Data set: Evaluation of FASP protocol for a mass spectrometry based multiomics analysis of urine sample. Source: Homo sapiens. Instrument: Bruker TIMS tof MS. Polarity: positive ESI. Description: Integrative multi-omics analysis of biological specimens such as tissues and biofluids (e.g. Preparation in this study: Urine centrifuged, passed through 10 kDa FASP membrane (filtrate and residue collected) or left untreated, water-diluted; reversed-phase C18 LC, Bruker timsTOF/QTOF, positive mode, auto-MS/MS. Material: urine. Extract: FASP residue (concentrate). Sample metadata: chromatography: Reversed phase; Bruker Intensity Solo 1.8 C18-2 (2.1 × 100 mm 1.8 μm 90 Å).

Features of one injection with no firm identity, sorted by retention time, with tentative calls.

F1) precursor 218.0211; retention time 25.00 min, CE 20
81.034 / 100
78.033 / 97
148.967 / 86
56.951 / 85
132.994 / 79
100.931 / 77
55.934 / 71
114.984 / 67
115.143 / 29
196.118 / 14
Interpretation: Reads as inorganic or metal-containing ion. This scan alone may not settle the call. (p = 0.78)

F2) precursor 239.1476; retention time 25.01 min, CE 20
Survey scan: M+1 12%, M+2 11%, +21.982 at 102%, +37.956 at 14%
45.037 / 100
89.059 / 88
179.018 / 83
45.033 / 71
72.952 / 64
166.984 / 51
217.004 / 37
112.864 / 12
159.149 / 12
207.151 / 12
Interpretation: Composition C10H23O6+; not identified further. This scan alone may not settle the call. Some main peaks are unassigned, so the spectrum may be mixed.

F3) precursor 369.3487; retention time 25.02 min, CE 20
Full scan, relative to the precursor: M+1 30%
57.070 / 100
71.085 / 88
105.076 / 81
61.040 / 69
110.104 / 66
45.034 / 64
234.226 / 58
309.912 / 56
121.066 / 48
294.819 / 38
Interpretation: Fragments with one fitting formula: 71.085 C5H11+, 57.070 C4H9+, 45.034 C2H5O+. Formula: undetermined. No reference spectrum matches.

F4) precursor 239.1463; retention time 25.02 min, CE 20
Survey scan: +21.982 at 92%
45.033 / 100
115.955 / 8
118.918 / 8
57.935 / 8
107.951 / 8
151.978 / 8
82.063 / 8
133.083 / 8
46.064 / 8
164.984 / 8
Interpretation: Likely formula C10H22O6 ([M+H]+, ion C10H23O6+). This scan alone may not settle the call. (p = 0.92).
Possible structures for C10H22O6 [M+H]+ (probability): 27% pentaethylene glycol, OCCOCCOCCOCCOCCO | 73% none of these
Assigned peaks: 45.033 C2H5O+

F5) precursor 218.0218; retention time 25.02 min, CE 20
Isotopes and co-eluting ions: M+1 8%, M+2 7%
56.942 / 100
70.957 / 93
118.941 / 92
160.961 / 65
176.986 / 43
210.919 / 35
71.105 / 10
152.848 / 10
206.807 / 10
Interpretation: Reads as inorganic or metal-containing ion. (p = 0.65)

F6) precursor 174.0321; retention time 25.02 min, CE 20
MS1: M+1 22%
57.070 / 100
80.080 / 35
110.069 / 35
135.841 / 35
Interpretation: Reads as inorganic or metal-containing ion. This scan alone may not settle the call. (p = 0.78)

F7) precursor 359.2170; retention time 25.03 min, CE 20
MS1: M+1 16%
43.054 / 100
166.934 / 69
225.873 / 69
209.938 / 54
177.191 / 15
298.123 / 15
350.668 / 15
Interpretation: Ion formula probably C20H32NaO4+. This scan alone may not settle the call. Some main peaks are unassigned, so the spectrum may be mixed.

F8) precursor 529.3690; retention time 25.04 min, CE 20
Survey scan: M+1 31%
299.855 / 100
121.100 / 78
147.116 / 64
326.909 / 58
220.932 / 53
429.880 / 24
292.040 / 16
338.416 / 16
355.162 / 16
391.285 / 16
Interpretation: Fragments with one fitting formula: 147.116 C11H15+, 121.100 C9H13+. Formula: undetermined. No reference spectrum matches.

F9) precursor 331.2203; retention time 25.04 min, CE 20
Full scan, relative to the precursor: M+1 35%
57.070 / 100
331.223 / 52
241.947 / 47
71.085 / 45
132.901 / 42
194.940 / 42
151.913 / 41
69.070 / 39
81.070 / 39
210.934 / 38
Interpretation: Fragments with one fitting formula: 71.085 C5H11+, 57.070 C4H9+. Formula: undetermined. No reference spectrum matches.

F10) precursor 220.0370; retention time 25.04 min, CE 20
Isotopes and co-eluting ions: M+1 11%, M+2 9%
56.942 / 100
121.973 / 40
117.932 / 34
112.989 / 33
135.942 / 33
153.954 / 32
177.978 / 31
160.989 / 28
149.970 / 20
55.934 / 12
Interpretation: Reads as inorganic or metal-containing ion. (p = 0.65)

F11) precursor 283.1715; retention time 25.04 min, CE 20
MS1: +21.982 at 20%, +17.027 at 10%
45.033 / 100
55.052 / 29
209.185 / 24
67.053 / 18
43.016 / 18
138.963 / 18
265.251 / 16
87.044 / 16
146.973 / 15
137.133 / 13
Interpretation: Ion formula probably C12H27O7+. This scan alone may not settle the call.

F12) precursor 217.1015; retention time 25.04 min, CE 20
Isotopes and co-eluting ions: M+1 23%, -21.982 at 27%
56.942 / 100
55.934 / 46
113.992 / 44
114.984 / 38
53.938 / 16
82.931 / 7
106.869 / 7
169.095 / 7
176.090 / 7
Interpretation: Reads as inorganic or metal-containing ion. (p = 0.80)

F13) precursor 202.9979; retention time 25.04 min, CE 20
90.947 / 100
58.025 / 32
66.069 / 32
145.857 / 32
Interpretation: Reads as inorganic or metal-containing ion. This scan alone may not settle the call. (p = 0.74)

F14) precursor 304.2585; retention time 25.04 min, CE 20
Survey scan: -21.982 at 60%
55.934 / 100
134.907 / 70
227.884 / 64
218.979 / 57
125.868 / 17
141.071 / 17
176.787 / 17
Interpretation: Ion formula probably C18H35NNaO+. This ion alone may not settle the call. Some main peaks are unassigned, so the spectrum may be mixed.

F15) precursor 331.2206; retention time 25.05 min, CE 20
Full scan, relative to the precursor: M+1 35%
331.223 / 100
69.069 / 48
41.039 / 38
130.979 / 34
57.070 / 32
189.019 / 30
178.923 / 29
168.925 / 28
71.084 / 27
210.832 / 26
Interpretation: Fragments with one fitting formula: 69.069 C5H9+, 57.070 C4H9+. Formula: undetermined. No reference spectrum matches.

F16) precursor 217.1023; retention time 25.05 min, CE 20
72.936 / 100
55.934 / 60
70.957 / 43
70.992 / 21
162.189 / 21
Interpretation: Reads as inorganic or metal-containing ion. This scan alone may not settle the call. (p = 0.78)

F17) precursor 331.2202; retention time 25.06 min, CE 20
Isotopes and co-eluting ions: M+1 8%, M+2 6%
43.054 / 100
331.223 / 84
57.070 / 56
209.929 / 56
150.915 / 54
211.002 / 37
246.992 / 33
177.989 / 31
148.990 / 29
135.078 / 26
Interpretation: Fragments with one fitting formula: 57.070 C4H9+, 43.054 C3H7+. Formula: undetermined. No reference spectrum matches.

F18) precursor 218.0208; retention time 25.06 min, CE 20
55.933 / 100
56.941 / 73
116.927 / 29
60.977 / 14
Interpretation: Reads as inorganic or metal-containing ion. (p = 0.65)

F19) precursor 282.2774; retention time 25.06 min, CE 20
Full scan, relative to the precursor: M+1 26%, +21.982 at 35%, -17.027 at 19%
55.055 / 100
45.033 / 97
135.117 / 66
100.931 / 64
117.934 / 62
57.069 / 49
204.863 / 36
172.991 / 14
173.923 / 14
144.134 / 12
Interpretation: Ion formula probably C18H36NO+. This scan alone may not settle the call. (p = 0.85).
Assigned peaks: 45.033 C2H5O+ | 55.055 C4H7+ | 57.069 C4H9+ | 135.117 C10H15+

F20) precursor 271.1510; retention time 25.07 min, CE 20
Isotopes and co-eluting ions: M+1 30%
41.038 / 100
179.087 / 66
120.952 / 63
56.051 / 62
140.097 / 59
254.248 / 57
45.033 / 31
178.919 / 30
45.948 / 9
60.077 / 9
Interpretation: Fragments with one fitting formula: 45.033 C2H5O+, 41.038 C3H5+. Formula: undetermined. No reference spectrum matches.

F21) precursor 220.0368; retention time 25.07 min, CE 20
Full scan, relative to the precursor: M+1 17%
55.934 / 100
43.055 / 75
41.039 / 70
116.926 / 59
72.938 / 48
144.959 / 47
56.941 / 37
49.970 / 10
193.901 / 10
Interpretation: Reads as inorganic or metal-containing ion. (p = 0.80)

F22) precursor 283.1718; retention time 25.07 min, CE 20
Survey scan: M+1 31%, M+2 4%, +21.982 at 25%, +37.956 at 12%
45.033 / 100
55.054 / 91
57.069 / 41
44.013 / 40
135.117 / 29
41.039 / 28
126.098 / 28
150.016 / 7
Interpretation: Likely formula C12H26O7 ([M+H]+, ion C12H27O7+). This scan alone may not settle the call. (p = 0.78).
Possible structures for C12H26O7 [M+H]+ (probability): 18% Hexaethylene glycol, OCCOCCOCCOCCOCCOCCO | 8% OCCOCC(CCO)(COCCO)COCCO | 74% none of these
Assigned peaks: 41.039 C3H5+ | 45.033 C2H5O+ | 55.054 C4H7+ | 57.069 C4H9+ | 135.117 C10H15+

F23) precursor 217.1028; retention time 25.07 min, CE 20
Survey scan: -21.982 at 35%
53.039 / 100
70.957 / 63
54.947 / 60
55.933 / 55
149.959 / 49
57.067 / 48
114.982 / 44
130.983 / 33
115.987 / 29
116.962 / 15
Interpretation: Reads as inorganic or metal-containing ion. This scan alone may not settle the call. (p = 0.77)

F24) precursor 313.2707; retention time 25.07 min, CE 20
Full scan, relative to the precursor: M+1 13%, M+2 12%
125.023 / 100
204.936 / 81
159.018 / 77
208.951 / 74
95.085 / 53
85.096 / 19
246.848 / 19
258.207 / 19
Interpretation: Ion formula probably C19H37O3+. Some main peaks are unassigned, so the spectrum may be mixed.

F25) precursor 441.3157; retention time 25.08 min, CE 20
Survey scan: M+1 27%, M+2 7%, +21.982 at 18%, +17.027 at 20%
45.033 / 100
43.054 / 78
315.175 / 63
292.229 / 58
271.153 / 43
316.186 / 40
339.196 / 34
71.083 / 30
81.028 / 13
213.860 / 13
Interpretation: Ion formula probably C25H45O6+. This scan alone may not settle the call. Some main peaks are unassigned, so the spectrum may be mixed.

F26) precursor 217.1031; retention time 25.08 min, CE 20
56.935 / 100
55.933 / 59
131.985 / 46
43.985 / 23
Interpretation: Reads as inorganic or metal-containing ion. This scan alone may not settle the call. (p = 0.74)

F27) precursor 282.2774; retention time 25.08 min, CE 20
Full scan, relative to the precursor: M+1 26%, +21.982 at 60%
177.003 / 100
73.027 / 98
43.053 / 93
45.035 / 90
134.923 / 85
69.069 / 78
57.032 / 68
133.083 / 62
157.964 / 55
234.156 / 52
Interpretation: Composition C18H36NO+; not identified further. This scan alone may not settle the call. Some main peaks are unassigned, so the spectrum may be mixed.

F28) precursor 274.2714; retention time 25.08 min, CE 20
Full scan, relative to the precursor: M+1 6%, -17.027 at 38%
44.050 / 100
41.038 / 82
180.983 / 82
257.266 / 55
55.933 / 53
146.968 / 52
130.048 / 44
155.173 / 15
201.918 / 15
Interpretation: Ion formula probably C16H36NO2+. Some main peaks are unassigned, so the spectrum may be mixed.

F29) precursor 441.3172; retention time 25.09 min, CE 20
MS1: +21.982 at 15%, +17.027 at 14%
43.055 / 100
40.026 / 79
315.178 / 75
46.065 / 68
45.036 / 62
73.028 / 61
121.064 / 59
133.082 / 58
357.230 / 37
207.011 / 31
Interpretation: Ion formula probably C25H45O6+. This scan alone may not settle the call. Some main peaks are unassigned, so the spectrum may be mixed.

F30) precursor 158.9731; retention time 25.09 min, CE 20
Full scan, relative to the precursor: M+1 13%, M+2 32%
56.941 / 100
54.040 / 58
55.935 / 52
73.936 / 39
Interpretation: Reads as inorganic or metal-containing ion. (p = 0.65)

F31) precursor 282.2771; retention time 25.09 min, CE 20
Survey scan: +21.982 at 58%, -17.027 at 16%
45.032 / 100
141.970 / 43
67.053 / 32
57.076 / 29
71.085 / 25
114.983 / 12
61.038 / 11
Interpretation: Ion formula probably C18H36NO+. This scan alone may not settle the call. (p = 0.90).
Assigned peaks: 45.032 C2H5O+ | 67.053 C5H7+ | 71.085 C5H11+

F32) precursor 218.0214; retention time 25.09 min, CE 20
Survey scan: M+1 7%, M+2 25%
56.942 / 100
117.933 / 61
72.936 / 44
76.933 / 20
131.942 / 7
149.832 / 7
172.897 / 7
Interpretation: Reads as inorganic or metal-containing ion. (p = 0.65)

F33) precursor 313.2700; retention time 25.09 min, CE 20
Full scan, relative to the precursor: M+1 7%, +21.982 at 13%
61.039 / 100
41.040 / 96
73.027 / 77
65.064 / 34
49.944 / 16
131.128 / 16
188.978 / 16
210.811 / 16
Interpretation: Ion formula probably C19H37O3+. This scan alone may not settle the call. Some main peaks are unassigned, so the spectrum may be mixed.

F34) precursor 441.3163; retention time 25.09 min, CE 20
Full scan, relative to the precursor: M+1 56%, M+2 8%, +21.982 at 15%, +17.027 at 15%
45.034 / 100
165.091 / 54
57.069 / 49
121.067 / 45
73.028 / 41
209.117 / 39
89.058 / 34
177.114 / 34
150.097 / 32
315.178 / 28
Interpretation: Likely formula C25H44O6 ([M+H]+, ion C25H45O6+). (p = 0.74).
Possible structures for C25H44O6 [M+H]+ (probability): 46% CCCCCCCCCc1ccc(OCCOCCOCCOCCOCCO)cc1 | 5% CCCCCCCCCc1ccccc1OCCOCCOCCOCCOCCO | 3% CCCCCCC(C)(C)c1ccc(OCCOCCOCCOCCOCCO)cc1 | 46% none of these
Assigned peaks: 45.034 C2H5O+ | 57.069 C4H9+ | 73.028 C3H5O2+ | 165.091 C10H13O2+ | 209.117 C12H17O3+ | 315.178 C16H27O6+
